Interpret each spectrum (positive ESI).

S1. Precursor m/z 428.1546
301.1078 (32, C17H17O5+ (C2H9NO5 lost)), 319.1185 (27, C17H19O6+ (C2H7NO4 lost)), 329.1021 (42, C18H17O6+ (CH9NO4 lost)), 347.1127 (68, C18H19O7+ (CH7NO3 lost)), 357.0955 (26), 365.1234 (46, C18H21O8+ (CH5NO2 lost)), 375.1050 (64), 375.1526 (30, C16H25NO9+•), 393.1169 (100), 411.1271 (57)
Composition C19H26NO10+; not identified further. Confidence 0.99. Retention time: 2.9 min.

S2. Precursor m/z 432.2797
89.0602 (100, C4H9O2+), 133.0860 (66, C6H13O3+), 177.1124 (19, C8H17O4+), 283.1748 (16), 333.0967 (10), 351.1076 (12), 379.0979 (11), 379.1420 (8), 397.1090 (13), 415.2535 (13, C18H39O10+ (NH3 lost))
Likely Nonaethylene glycol, OCCOCCOCCOCCOCCOCCOCCOCCOCCO or a close isomer (C18H38O10, [M+NH4]+). Class: Organooxygen compounds. This scan alone may not settle the call. Confidence 0.79. Retention time: 2.9 min.
Possible structures for C18H38O10 [M+NH4]+ (probability): Nonaethylene glycol, OCCOCCOCCOCCOCCOCCOCCOCCOCCO, p=42%; other, p=58%

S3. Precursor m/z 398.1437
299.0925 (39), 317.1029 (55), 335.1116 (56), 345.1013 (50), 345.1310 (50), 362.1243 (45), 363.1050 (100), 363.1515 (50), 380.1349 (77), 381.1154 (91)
Ion formula probably C18H24NO9+. This scan alone may not settle the call. Retention time: 2.9 min.

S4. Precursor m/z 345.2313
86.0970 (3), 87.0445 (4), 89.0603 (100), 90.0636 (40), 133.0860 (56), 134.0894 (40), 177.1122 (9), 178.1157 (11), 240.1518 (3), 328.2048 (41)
[M+NH4]+ of C14H30O8, probably heptaethylene glycol, OCCOCCOCCOCCOCCOCCOCCO. The selected precursor is its M+1 isotope peak. Confidence 0.88. Retention time: 3.1 min.

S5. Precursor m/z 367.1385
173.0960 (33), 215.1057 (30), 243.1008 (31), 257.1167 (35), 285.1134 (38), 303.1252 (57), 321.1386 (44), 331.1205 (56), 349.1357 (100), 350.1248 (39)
Not annotated. Retention time: 3.3 min.

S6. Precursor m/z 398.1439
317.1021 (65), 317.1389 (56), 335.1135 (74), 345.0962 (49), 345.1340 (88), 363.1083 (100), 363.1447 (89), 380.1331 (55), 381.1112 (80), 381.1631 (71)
Composition C18H24NO9+; not identified further. Retention time: 3.4 min.

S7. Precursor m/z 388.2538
87.0446 (4, C4H7O2+), 89.0603 (100, C4H9O2+ (*CCOCCO)), 133.0860 (66, C6H13O3+ (*CCOCCOCCO)), 177.1122 (17, C8H17O4+ (*CCOCCOCCOCCO)), 283.1752 (3), 307.1172 (3), 327.2013 (3), 335.1119 (3), 353.1227 (4), 371.2275 (20, C16H35O9+ (NH3 lost))
[M+NH4]+ of C16H34O9, probably Octaethylene glycol, OCCOCCOCCOCCOCCOCCOCCOCCO. Class: Organooxygen compounds. Confidence 0.90. Retention time: 3.2 min.
Possible structures for C16H34O9 [M+NH4]+ (probability): Octaethylene glycol, OCCOCCOCCOCCOCCOCCOCCOCCO, p=90%; other, p=10%

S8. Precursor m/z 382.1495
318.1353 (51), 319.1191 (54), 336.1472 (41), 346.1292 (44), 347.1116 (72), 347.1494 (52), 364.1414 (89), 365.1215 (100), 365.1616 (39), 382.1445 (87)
Losses from the precursor: 2 H2O to 346.1292, CH2O2 + H2O to 318.1353. Retention time: 3.6 min.

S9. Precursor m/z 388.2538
89.0603 (100, C4H9O2+), 133.0860 (74, C6H13O3+), 177.1122 (17, C8H17O4+), 239.1490 (10, C10H23O6+ (C6H15NO3 lost)), 289.1077 (7), 307.1187 (9), 335.1131 (11), 353.0864 (7), 353.1239 (12), 371.2270 (20)
Tentatively Octaethylene glycol, OCCOCCOCCOCCOCCOCCOCCOCCO (C16H34O9, [M+NH4]+). Confidence 0.69. Retention time: 2.7 min.
Possible structures for C16H34O9 [M+NH4]+ (probability): Octaethylene glycol, OCCOCCOCCOCCOCCOCCOCCOCCO, p=69%; other, p=31%

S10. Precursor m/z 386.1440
103.0395 (48, C4H7O3+), 287.1277 (43), 305.1020 (72, C16H17O6+ (CH7NO3 lost)), 305.1384 (47), 323.1128 (69, C16H19O7+ (CH5NO2 lost)), 333.0963 (59), 333.1335 (59), 351.1071 (100), 351.1442 (62), 369.1153 (65)
Composition C17H24NO9+; not identified further. Confidence 1.00. Retention time: 3.3 min.

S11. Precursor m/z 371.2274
89.0602 (100, C4H9O2+), 111.0444 (10, C6H7O2+), 129.0547 (11, C6H9O3+), 133.0860 (53, C6H13O3+), 147.0654 (11, C6H11O4+), 177.1121 (12, C8H17O4+ (C8H18O5 lost)), 261.1123 (8), 289.1077 (9), 307.1196 (7), 353.1264 (8)
Tentatively Octaethylene glycol, OCCOCCOCCOCCOCCOCCOCCOCCO (C16H34O9, [M+H]+). Confidence 0.62. Retention time: 3.3 min.
Possible structures for C16H34O9 [M+H]+ (probability): Octaethylene glycol, OCCOCCOCCOCCOCCOCCOCCOCCO, p=62%; other, p=38%

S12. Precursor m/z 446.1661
86.0971 (48), 89.0602 (100, C4H9O2+), 103.0395 (55, C4H7O3+), 133.0860 (67, C6H13O3+), 283.1747 (52), 319.1177 (47, C17H19O6+ (C2H9NO5 lost)), 347.1125 (72, C18H19O7+ (CH9NO4 lost)), 365.1232 (84, C18H21O8+ (CH7NO3 lost)), 393.1151 (74), 411.1274 (91)
Ion formula probably C19H28NO11+. This scan alone may not settle the call. Confidence 0.85. Retention time: 3.5 min.

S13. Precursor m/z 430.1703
303.1234 (38, C17H19O5+ (C2H9NO5 lost)), 331.1185 (67, C18H19O6+ (CH9NO4 lost)), 349.0914 (47), 349.1292 (68, C18H21O7+ (CH7NO3 lost)), 359.1127 (50, C19H19O7+ (H9NO3 lost)), 367.0988 (45), 377.0815 (41), 377.1242 (89, C19H21O8+ (2 H2O + NH3 lost)), 395.0962 (52), 395.1382 (100)
Composition C19H28NO10+; not identified further. Confidence 1.00. Retention time: 3.0 min.

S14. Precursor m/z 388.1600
87.0446 (4, C4H7O2+), 89.0603 (100, C4H9O2+), 133.0860 (66, C6H13O3+), 177.1122 (18, C8H17O4+), 283.1750 (3), 307.1180 (3), 327.2013 (3), 335.1122 (3), 353.1232 (4), 371.2276 (21)
Ion C17H26NO9+, likely [M+NH4]+ of C17H22O9; structure open. Confidence 0.87. Retention time: 3.2 min.

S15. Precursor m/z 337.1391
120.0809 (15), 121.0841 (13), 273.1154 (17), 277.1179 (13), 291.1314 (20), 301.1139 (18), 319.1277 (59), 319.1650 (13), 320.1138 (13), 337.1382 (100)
Losses from the precursor: NH3 to 320.1138, C2H4O2 to 277.1179. Small ions: 120.0809 C8H10N+. Often a marker: 120.0809 (phenylalanine immonium); isomers are possible. Retention time: 3.0 min.

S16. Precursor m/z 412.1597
285.1124 (26, C17H17O4+ (C2H9NO5 lost)), 313.1074 (32, C18H17O5+ (CH9NO4 lost)), 331.1183 (60, C18H19O6+ (CH7NO3 lost)), 349.1295 (35, C18H21O7+ (CH5NO2 lost)), 359.1125 (53, C19H19O7+ (2 H2O + NH3 lost)), 359.1505 (30), 377.1234 (100, C19H21O8+ (H2O + NH3 lost)), 377.1689 (28), 394.1527 (37), 395.1324 (68)
Ion C19H26NO9+, likely [M+NH4]+ of C19H22O9; structure open. Confidence 0.89. Retention time: 3.5 min.

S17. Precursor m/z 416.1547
89.0602 (93, C4H9O2+), 133.0860 (84, C6H13O3+), 289.1074 (42, C16H17O5+ (C2H9NO5 lost)), 317.1021 (62, C17H17O6+ (CH9NO4 lost)), 335.1126 (75, C17H19O7+ (CH7NO3 lost)), 353.1235 (47, C17H21O8+ (CH5NO2 lost)), 363.1072 (68, C18H19O8+ (2 H2O + NH3 lost)), 363.1448 (39), 381.1162 (100), 399.1253 (39)
Ion C18H26NO10+, likely [M+NH4]+ of C18H22O10; structure open. Confidence 0.98. Retention time: 3.3 min.

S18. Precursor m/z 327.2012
89.0603 (100, C4H9O2+), 133.0861 (54, C6H13O3+ (C8H18O5 lost)), 177.1124 (7, C8H17O4+ (C6H14O4 lost)), 183.1496 (5), 184.1528 (5), 230.1581 (6), 309.1056 (5), 309.1442 (7), 310.1294 (7), 327.2023 (16, precursor)
[M+H]+ of C14H30O8; a weak lead is heptaethylene glycol, OCCOCCOCCOCCOCCOCCOCCO or something close to it. Confidence 0.69. Retention time: 3.0 min.
Possible structures for C14H30O8 [M+H]+ (probability): heptaethylene glycol, OCCOCCOCCOCCOCCOCCOCCO, p=14%; other, p=86%

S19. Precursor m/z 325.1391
124.0758 (17, C7H10NO+), 261.1183 (14), 262.1070 (19), 279.1335 (25), 280.1170 (16), 289.1144 (16), 290.1029 (17, C15H16NO5+ (H2O + NH3 lost)), 307.1277 (70), 308.1112 (27), 325.1393 (100, precursor)
Composition C15H21N2O6+; not identified further. Confidence 0.99. Retention time: 2.7 min.

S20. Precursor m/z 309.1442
98.0604 (25, C5H8NO+), 120.0810 (36, C8H10N+ (C7H11NO5 lost)), 166.0863 (14, C9H12NO2+ (C6H9NO3 lost)), 245.1276 (16), 246.1125 (17, C14H16NO3+ (CH5NO2 lost)), 263.1405 (25, C14H19N2O3+ (CH2O2 lost)), 277.1183 (14, C14H17N2O4+ (CH4O lost)), 291.1335 (70), 292.1161 (18), 309.1441 (100, precursor)
Ion C15H21N2O5+, likely [M+H]+ of C15H20N2O5; structure open. Confidence 0.73. Retention time: 3.3 min.

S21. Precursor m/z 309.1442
120.0810 (28, C8H10N+ (C7H11NO5 lost)), 162.0761 (10, C6H12NO4+ (C9H9NO lost)), 196.0638 (9, C12H8N2O+•), 246.1125 (9, C14H16NO3+ (CH5NO2 lost)), 263.1387 (12), 273.1222 (9), 291.0973 (15), 291.1337 (43), 292.1179 (12, C15H18NO5+ (NH3 lost)), 309.1447 (100, precursor)
Ion C15H21N2O5+, likely [M+H]+ of C15H20N2O5; structure open. Confidence 0.80. Retention time: 2.7 min.

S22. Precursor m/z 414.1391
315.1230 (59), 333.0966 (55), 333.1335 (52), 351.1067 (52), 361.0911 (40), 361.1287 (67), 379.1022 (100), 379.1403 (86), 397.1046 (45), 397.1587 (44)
Ion C18H24NO10+, likely [M+NH4]+ of C18H20O10; structure open. Retention time: 3.0 min.

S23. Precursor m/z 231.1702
86.0970 (85, C5H12N+ (C6H11NO3 lost)), 121.0650 (5, C8H9O+ (C3H14N2O2 lost)), 132.1020 (91, C6H14NO2+ (C5H9NO lost)), 157.1009 (6), 167.0703 (6), 185.0965 (7), 185.1649 (44, C10H21N2O+ (CH2O2 lost)), 202.1231 (7), 214.1441 (6, C11H20NO3+ (NH3 lost)), 231.1708 (100, precursor)
Ion C11H23N2O3+, likely [M+H]+ of C11H22N2O3; structure open. Confidence 0.93. Retention time: 2.7 min.
Possible structures for C11H22N2O3 [M+H]+ (probability): Valylleucine, CC(C)CC(NC(=O)C(N)C(C)C)C(=O)O, p=25%; ValylIsoleucine, CCC(C)C(NC(=O)C(N)C(C)C)C(=O)O, p=11%; Leucylvaline, CC(C)CC(N)C(=O)NC(C(=O)O)C(C)C, p=4%; other, p=60%

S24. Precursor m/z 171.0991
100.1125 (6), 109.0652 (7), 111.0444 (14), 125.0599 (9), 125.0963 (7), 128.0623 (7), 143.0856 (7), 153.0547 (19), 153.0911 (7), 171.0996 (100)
Small ions: 125.0599 C7H9O2+, 111.0444 C6H7O2+. Retention time: 3.1 min.

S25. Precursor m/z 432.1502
87.0447 (6, C4H7O2+), 89.0603 (100, C4H9O2+), 133.0861 (67, C6H13O3+), 177.1122 (17, C8H17O4+), 283.1752 (6), 333.0956 (6), 351.1061 (8), 379.0979 (6), 397.1087 (7), 415.2536 (14)
Ion formula probably C18H26NO11+. Confidence 0.55. Retention time: 3.1 min.

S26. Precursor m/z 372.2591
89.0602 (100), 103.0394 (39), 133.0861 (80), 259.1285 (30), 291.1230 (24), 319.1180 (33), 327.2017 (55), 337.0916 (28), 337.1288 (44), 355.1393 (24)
Composition C16H38NO8+; not identified further. This scan alone may not settle the call. Retention time: 3.1 min.

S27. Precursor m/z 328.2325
86.0970 (23), 89.0603 (100, C4H9O2+), 103.0394 (26, C4H7O3+), 116.0711 (27), 133.0860 (69, C6H13O3+ (C8H21NO4 lost)), 177.1122 (21, C8H17O4+ (C6H17NO3 lost)), 185.1652 (18), 229.1546 (16), 283.1752 (84, C12H27O7+ (C2H7N lost)), 310.1306 (17)
Ion formula probably C14H34NO7+. Confidence 0.89. Retention time: 2.8 min.

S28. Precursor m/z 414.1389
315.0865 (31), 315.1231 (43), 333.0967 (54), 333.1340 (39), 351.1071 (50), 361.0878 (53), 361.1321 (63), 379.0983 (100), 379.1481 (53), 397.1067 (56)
Ion C18H24NO10+, likely [M+NH4]+ of C18H20O10; structure open. Retention time: 2.6 min.

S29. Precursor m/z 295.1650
86.0970 (7, C5H12N+), 91.0548 (8, C7H7+), 119.0495 (8, C8H7O+ (C7H16N2O3 lost)), 120.0810 (11, C8H10N+ (C7H13NO4 lost)), 124.0759 (15, C7H10NO+ (C8H13NO3 lost)), 136.0758 (100, C8H10NO+ (C7H13NO3 lost)), 249.1609 (6, C14H21N2O2+ (CH2O2 lost)), 277.1191 (14), 277.1544 (15), 295.1662 (65, precursor)
[M+H]+ of C15H22N2O4; a weak lead is H-Tyr-Leu-OH, CC(C)CC(NC(=O)C(N)Cc1ccc(O)cc1)C(=O)O or something close to it. Confidence 0.51. Retention time: 3.3 min.

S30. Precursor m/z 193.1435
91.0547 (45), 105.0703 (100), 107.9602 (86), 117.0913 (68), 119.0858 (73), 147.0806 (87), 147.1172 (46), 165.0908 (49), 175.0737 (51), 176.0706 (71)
Ion C9H21O4+, likely [M+H]+ of C9H20O4; structure open. Retention time: 3.4 min.

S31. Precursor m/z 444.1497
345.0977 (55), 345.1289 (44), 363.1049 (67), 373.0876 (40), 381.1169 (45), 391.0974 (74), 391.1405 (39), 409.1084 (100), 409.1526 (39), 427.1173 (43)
No annotation. Retention time: 2.7 min.

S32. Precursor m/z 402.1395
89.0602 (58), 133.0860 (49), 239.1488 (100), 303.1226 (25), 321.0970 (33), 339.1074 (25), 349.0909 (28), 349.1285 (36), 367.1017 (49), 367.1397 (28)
Ion C17H24NO10+, likely [M+NH4]+ of C17H20O10; structure open. Retention time: 2.9 min.

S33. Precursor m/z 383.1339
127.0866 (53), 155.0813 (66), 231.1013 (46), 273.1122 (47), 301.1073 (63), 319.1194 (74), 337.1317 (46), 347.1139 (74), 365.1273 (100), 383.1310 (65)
Losses from the precursor: 2 H2O to 347.1139, CH2O2 + H2O to 319.1194. Small ions: 127.0866 C6H11N2O+. Retention time: 3.5 min.

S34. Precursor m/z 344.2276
87.0447 (5, C4H7O2+), 89.0602 (100, C4H9O2+), 116.0710 (5), 133.0860 (72, C6H13O3+), 177.1121 (15, C8H17O4+ (C6H17NO4 lost)), 201.1236 (3), 221.1385 (3), 309.0966 (4), 327.1097 (3), 327.2012 (30, C14H31O8+ (NH3 lost))
Likely heptaethylene glycol, OCCOCCOCCOCCOCCOCCOCCO or a close isomer (C14H30O8, [M+NH4]+). Confidence 0.90. Retention time: 2.7 min.
Possible structures for C14H30O8 [M+NH4]+ (probability): heptaethylene glycol, OCCOCCOCCOCCOCCOCCOCCO, p=15%; other, p=85%

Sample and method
Source given for the study: environmental samples
MS platform: Q Exactive
Preparation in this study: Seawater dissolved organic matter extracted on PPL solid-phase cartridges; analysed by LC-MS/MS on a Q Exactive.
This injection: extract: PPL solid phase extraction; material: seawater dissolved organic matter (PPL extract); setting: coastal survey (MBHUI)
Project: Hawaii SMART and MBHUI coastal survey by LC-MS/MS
Keywords: DOM, Hawaii, Non-targeted LC-MS/MS
